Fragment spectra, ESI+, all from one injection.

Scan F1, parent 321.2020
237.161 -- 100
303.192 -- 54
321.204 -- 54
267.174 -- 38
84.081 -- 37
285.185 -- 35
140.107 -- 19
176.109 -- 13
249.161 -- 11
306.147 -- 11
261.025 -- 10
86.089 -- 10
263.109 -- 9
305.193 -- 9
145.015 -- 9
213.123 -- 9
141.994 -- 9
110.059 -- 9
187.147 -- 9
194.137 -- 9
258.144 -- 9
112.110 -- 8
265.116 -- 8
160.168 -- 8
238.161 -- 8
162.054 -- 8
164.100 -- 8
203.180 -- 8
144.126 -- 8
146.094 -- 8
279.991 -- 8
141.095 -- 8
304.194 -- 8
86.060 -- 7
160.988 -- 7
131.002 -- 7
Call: Losses from the precursor: H2O to 303.192. Low-mass fragments fit 140.107 C8H14NO+, 86.060 C4H8NO+, 84.081 C5H10N+. RT = 41 s

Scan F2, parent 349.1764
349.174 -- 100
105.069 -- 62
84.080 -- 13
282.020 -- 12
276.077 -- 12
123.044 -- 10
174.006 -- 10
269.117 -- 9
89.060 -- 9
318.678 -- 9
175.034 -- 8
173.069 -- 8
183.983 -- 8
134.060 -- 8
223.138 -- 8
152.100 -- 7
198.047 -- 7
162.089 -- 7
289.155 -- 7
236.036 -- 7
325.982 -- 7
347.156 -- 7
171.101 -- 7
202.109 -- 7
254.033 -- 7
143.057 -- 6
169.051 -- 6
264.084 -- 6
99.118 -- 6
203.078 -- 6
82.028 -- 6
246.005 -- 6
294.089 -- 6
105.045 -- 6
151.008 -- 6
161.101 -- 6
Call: Losses from the precursor: C2H4O2 to 289.155. Low-mass fragments fit 171.101 C9H15O3+, 123.044 C7H7O2+, 105.069 C8H9+, 105.045 C6H5N2+, 84.080 C5H10N+. RT = 147 s

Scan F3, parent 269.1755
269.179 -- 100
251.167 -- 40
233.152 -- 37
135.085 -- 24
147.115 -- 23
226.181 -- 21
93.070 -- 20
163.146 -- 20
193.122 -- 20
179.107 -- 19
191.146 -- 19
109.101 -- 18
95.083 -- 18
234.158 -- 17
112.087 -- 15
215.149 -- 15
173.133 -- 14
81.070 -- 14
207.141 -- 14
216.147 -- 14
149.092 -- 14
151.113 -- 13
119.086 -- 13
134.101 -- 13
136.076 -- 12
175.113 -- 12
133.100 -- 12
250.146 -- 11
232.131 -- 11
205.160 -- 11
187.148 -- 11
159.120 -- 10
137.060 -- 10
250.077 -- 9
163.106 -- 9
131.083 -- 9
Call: Losses from the precursor: CH2O2 + H2O to 205.160. Low-mass fragments fit 137.060 C8H9O2+, 119.086 C9H11+, 112.087 C5H10N3+, 109.101 C8H13+, 93.070 C7H9+, 81.070 C6H9+. RT = 168 s

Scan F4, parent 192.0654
146.060 -- 100 "C9H8NO+"
128.048 -- 16 "C9H6N+"
174.056 -- 15 "C10H8NO2+"
147.063 -- 10
132.043 -- 6
120.081 -- 5 "C8H10N+"
Call: The ion is C10H10NO3+. A better scan would help confirm this. Confidence 0.98. RT = 169 s

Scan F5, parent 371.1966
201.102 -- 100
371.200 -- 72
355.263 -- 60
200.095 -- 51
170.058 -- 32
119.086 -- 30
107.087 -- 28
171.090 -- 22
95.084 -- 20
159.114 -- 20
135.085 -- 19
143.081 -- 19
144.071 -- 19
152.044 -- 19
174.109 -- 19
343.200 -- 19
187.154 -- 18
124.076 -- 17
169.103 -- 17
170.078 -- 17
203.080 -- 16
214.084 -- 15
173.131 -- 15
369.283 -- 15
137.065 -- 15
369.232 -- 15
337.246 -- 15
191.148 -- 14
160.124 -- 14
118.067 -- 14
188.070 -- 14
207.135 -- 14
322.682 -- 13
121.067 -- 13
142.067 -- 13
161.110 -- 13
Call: Losses from the precursor: CO to 343.200. Low-mass fragments fit 143.081 C6H11N2O2+, 124.076 C7H10NO+, 119.086 C9H11+. RT = 197 s

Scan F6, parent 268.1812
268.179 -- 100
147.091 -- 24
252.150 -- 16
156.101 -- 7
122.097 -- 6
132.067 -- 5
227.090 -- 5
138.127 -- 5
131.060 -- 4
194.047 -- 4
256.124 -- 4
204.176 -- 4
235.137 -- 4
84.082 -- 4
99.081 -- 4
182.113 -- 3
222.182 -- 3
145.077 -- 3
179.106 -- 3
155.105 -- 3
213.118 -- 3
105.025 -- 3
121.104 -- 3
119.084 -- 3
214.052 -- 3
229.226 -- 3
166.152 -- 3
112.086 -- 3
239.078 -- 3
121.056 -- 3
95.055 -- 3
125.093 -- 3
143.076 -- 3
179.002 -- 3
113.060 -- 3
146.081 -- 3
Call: Tentatively Auramine, CN(C)c1ccc(C(N)=C2C=CC(=[N+](C)C)C=C2)cc1 (C17H22N3, [M]+). RT = 199 s

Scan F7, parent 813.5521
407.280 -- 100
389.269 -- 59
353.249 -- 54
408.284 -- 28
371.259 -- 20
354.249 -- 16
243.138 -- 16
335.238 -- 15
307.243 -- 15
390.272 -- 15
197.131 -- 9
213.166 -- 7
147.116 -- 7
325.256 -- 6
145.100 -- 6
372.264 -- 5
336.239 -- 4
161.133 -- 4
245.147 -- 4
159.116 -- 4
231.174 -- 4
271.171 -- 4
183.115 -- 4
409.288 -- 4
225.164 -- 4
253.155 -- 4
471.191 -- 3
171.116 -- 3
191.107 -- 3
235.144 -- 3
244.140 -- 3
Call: The ion is C48H77O10+. RT = 220 s

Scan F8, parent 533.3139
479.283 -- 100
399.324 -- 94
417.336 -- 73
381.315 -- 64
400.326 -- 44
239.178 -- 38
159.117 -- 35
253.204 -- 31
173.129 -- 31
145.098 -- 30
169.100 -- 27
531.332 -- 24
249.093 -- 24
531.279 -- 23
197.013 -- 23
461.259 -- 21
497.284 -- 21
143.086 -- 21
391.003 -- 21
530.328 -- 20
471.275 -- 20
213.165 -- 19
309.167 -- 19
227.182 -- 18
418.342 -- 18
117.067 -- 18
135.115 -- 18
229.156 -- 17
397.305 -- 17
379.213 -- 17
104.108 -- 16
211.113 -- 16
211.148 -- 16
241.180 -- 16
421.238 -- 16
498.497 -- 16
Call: Ion C27H49O8S+, likely [M+H]+ of C27H48O8S; structure open. RT = 224 s

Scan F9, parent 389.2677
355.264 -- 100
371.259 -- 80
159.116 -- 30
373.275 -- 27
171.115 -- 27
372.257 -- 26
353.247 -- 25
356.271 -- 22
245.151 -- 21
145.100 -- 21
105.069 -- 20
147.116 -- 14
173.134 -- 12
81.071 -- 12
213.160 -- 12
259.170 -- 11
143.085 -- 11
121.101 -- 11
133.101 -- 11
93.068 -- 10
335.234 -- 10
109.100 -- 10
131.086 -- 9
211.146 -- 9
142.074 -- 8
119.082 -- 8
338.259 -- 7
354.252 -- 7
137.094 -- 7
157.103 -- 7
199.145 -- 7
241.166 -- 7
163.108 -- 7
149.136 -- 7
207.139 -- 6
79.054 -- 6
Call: The ion is C24H37O4+. RT = 233 s

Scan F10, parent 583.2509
337.106 -- 100 "C20H17O5+"
338.109 -- 20
269.137 -- 15
211.095 -- 8 "C11H15O4+"
335.190 -- 8
581.323 -- 8
337.197 -- 7 "C17H30NaO5+"
581.358 -- 7
335.224 -- 6
583.251 -- 6 "C30H40NaO10+ (precursor)"
397.214 -- 5 "C26H30NaO2+"
175.150 -- 5
569.293 -- 5
227.126 -- 5 "C10H20NaO4+"
163.071 -- 5
95.085 -- 5 "C7H11+"
395.207 -- 5 "C21H31O7+"
337.236 -- 5
580.325 -- 4
181.110 -- 4
291.122 -- 4 "C16H19O5+"
328.161 -- 4
237.145 -- 4 "C12H22NaO3+"
580.379 -- 4
270.132 -- 4
381.171 -- 4
241.138 -- 4
242.144 -- 4
203.144 -- 4
271.152 -- 4
268.170 -- 4
166.099 -- 4
278.993 -- 4
324.200 -- 4
192.943 -- 3
501.780 -- 3
Call: Best ion formula, uncertain: C30H40NaO10+. Confidence 0.59. RT = 251 s

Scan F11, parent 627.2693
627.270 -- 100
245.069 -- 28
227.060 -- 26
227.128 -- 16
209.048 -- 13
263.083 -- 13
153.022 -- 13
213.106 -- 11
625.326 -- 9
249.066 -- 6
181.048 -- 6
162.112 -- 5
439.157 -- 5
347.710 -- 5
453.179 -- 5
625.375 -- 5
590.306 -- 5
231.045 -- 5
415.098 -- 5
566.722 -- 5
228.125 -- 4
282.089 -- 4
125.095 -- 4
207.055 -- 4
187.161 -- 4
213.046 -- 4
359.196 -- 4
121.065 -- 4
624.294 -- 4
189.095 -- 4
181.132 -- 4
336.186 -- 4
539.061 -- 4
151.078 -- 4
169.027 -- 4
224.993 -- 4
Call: Low-mass fragments fit 162.112 C7H16NO3+, 121.065 C8H9O+. RT = 258 s

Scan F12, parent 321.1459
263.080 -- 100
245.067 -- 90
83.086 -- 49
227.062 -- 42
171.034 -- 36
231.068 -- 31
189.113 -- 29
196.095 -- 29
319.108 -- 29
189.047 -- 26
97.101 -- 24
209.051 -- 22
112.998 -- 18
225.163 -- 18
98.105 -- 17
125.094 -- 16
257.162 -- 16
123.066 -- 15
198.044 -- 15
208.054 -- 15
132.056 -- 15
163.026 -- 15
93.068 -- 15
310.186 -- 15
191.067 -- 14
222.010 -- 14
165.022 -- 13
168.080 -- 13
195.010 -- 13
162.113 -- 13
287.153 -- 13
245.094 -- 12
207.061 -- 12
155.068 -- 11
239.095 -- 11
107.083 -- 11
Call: Low-mass fragments fit 132.056 C7H6N3+, 123.066 C5H7N4+, 97.101 C7H13+, 83.086 C6H11+. RT = 269 s

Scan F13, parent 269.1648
269.165 -- 100 "C17H21N2O+ (precursor)"
148.076 -- 51 "C9H10NO+"
254.139 -- 15
210.092 -- 9
119.051 -- 9
79.054 -- 7 "C6H7+"
253.133 -- 6 "C16H17N2O+"
250.218 -- 6
149.093 -- 5
150.128 -- 5 "C10H16N+"
94.067 -- 5
251.225 -- 4
246.070 -- 4
255.131 -- 4
98.023 -- 4
267.174 -- 4
251.982 -- 4
240.274 -- 4
255.158 -- 4
227.132 -- 4
109.099 -- 3
107.086 -- 3 "C8H11+"
167.064 -- 3
193.120 -- 3
142.057 -- 3
149.058 -- 3
175.013 -- 3
247.204 -- 3
105.072 -- 3
111.084 -- 3
85.064 -- 3 "C5H9O+"
111.063 -- 3
208.079 -- 3
229.911 -- 3
257.051 -- 3
77.038 -- 3 "C6H5+"
Call: Tentatively Michler`s ketone, CN(C)c1ccc(C(=O)c2ccc(N(C)C)cc2)cc1 (C17H20N2O, [M+H]+). Likely class: Benzene and substituted derivatives. Confidence 0.58. RT = 271 s.
Candidates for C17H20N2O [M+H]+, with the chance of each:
58% Michler`s ketone, CN(C)c1ccc(C(=O)c2ccc(N(C)C)cc2)cc1
4% bis[3-(dimethylamino)phenyl]methanone, CN(C)c1cccc(C(=O)c2cccc(N(C)C)c2)c1
38% none of these

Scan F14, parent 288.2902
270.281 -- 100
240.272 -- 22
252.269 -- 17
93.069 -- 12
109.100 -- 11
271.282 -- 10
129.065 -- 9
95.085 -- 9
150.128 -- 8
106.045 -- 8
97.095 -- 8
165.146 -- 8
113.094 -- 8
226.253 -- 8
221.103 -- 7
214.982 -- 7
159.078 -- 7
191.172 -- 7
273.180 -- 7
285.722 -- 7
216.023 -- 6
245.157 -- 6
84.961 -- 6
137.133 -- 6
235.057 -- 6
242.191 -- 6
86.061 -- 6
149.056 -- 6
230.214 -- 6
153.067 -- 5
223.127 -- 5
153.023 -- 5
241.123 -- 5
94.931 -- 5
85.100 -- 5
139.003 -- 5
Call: The ion is C17H38NO2+. A better scan would help confirm this. RT = 271 s

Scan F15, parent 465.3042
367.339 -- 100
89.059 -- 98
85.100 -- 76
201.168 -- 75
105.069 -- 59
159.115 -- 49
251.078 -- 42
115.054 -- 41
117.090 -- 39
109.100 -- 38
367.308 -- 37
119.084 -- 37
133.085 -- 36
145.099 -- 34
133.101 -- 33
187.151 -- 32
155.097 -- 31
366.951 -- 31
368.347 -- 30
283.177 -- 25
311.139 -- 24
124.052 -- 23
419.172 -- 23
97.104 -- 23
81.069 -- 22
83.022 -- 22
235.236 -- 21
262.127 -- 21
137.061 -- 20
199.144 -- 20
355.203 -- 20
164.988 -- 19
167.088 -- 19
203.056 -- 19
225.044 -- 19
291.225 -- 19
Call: Low-mass fragments fit 133.101 C10H13+, 133.085 C6H13O3+, 115.054 C9H7+, 89.059 C4H9O2+. RT = 332 s

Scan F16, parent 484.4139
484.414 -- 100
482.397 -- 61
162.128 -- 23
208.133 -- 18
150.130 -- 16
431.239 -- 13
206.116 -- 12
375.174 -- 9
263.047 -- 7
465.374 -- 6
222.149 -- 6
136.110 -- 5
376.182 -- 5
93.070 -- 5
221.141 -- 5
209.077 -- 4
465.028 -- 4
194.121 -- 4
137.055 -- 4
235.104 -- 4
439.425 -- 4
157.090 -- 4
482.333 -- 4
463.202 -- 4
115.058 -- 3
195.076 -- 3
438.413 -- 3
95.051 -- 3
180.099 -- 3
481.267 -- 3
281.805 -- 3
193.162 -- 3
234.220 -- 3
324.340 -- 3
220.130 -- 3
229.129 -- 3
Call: Best ion formula, uncertain: C32H54NO2+. A better scan would help confirm this. RT = 408 s

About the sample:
Organism or sample type: Homo sapiens
Mass spectrometer: maXis
Extract: ethanol extraction
Material: stool
Recent antibiotic use: <1 month
Dataset: CMI - UVA Fecal Metabolomics 10.11.2018
Accession: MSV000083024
